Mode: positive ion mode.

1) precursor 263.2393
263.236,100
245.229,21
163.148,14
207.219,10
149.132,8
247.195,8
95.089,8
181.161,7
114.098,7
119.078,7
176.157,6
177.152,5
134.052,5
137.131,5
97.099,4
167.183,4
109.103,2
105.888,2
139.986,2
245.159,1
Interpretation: Losses from the precursor: H2O to 245.229. Fragments with one fitting formula: 109.103 C8H13+. No confident formula. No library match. Retention 6.1 min.

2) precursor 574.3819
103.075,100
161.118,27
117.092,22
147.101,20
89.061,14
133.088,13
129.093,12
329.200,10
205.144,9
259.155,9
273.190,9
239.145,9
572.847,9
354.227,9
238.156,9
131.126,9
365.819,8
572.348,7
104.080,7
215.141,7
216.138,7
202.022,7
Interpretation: Fragments with one fitting formula: 89.061 C4H9O2+. No confident formula. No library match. Retention 4.7 min.

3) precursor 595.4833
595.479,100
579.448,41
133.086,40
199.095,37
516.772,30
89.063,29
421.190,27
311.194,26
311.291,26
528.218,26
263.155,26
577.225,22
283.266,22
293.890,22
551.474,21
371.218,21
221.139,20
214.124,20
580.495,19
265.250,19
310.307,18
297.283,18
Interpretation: Best ion formula, uncertain: C32H67O9+. A better scan would help confirm this. Much of the strong signal is not assigned to this ion. Retention 7.9 min.

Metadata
Source: Homo sapiens
Mass spectrometer: maXis
Preparation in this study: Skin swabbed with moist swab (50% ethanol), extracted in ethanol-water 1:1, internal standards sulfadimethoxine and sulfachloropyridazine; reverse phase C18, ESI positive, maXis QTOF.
Method: C18 reverse phase, ESI positive, maXis
Material: facial skin swab
Extract: ethanol-water 1:1
Clinical group: healthy
Project: Shiseido skin samples
Tags: skin, beauty products
